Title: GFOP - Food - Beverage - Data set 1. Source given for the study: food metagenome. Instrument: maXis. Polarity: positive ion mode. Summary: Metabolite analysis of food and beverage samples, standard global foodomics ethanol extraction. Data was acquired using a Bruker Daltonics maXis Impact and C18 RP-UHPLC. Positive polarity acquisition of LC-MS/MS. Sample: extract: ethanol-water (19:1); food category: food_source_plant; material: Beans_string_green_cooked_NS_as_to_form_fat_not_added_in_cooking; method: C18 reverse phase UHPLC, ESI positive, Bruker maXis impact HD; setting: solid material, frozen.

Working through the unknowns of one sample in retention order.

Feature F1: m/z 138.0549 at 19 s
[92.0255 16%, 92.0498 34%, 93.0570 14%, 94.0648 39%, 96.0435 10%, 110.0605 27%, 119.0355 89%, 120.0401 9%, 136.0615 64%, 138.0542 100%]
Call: Composition C7H8NO2+; not identified further.

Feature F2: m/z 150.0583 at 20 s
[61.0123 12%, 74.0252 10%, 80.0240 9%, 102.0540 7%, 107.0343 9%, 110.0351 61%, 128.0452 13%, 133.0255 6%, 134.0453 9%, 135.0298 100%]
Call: Composition C5H12NO2S+; not identified further. A better scan would help confirm this. Some main peaks are unassigned, so the spectrum may be mixed.

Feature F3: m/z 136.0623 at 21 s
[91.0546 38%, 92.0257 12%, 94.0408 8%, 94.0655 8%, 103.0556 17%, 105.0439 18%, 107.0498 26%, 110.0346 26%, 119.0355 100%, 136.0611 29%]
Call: Best ion formula, uncertain: C5H6N5+. A better scan would help confirm this.

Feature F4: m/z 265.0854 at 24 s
[84.0446 15% = C4H6NO+, 86.0967 67% = C5H12N+, 119.0165 53% = C4H7O2S+, 130.0508 8% = C5H8NO3+, 131.0571 6%, 132.1019 100% = C6H14NO2+, 133.1049 6%, 152.0567 17%, 182.1169 5%, 200.1277 27%]
Call: Tentatively CC(CSCC(N)C(=O)NCC(=O)O)C(=O)O or a related isomer (C9H16N2O5S, [M+H]+). Class: Carboxylic acids and derivatives. A better scan would help confirm this.
Chance of each structure for C9H16N2O5S [M+H]+: CC(CSCC(N)C(=O)NCC(=O)O)C(=O)O 57% | other 43%

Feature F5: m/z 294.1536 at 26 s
[84.0814 96% = C5H10N+, 120.0812 100% = C8H10N+, 123.0445 24% = C7H7O2+, 130.0499 45% = C5H8NO3+, 136.0753 56% = C8H10NO+, 145.0316 31%, 165.0540 21% = C9H9O3+, 212.1276 25% = C11H18NO3+, 230.1387 71% = C11H20NO4+, 258.1341 38% = C12H20NO5+]
Call: Tentatively CC(C)CC(NC(C=O)C(O)C(O)C(O)CO)C(=O)O or a related isomer (C12H23NO7, [M+H]+).
Chance of each structure for C12H23NO7 [M+H]+: CC(C)CC(NC(C=O)C(O)C(O)C(O)CO)C(=O)O 38% | CCC(C)C(NC(C=O)C(O)C(O)C(O)CO)C(=O)O (in silico) 5% | other 57%

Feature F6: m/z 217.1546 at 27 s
[70.0659 31% = C4H8N+, 72.0819 91% = C4H10N+, 73.0840 7%, 116.0711 100% = C5H10NO2+, 117.0732 7%, 118.0841 4%, 130.0653 2%, 132.0468 2%]
Call: C10H21N2O3+; most likely C10H20N2O3 as [M+H]+. No structure assigned. Class: Carboxylic acids and derivatives. A better scan would help confirm this.

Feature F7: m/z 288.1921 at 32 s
[72.0826 13%, 86.0970 100% = C5H12N+, 112.0732 8%, 116.0704 9% = C5H10NO2+, 129.1023 8% = C6H13N2O+, 143.1186 31% = C7H15N2O+, 173.0896 10%, 175.1065 14%, 185.1655 27% = C10H21N2O+, 187.1449 15% = C9H19N2O2+]
Call: C13H26N3O4+; most likely C13H25N3O4 as [M+H]+. No structure assigned.
Chance of each structure for C13H25N3O4 [M+H]+: Leu-Gly-Val, CC(C)CC(N)C(=O)NCC(=O)NC(C(=O)O)C(C)C 10% | Gly-Ile-Val, CCC(C)C(NC(=O)CN)C(=O)NC(C(=O)O)C(C)C 8% | Gly-Leu-Val, CC(C)CC(NC(=O)CN)C(=O)NC(C(=O)O)C(C)C 7% | Ile-Gly-Val, CCC(C)C(N)C(=O)NCC(=O)NC(C(=O)O)C(C)C 4% | other 71%

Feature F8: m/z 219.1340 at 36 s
[60.0468 21%, 86.0972 89% = C5H12N+, 103.0549 32% = C8H7+, 120.0806 100% = C8H10N+, 130.0656 28% = C9H8N+, 132.0447 21%, 132.1018 37% = C6H14NO2+, 157.0758 13%, 158.0598 23%, 173.1274 12%]
Call: Tentatively Serylleucine, CC(C)CC(NC(=O)C(N)CO)C(=O)O or a related isomer (C9H18N2O4, [M+H]+). Class: Carboxylic acids and derivatives.
Chance of each structure for C9H18N2O4 [M+H]+: Serylleucine, CC(C)CC(NC(=O)C(N)CO)C(=O)O 19% | Ser-Ile, CCC(C)C(NC(=O)C(N)CO)C(=O)O 6% | Leu-Ser, CC(C)CC(N)C(=O)NC(CO)C(=O)O 3% | other 72%
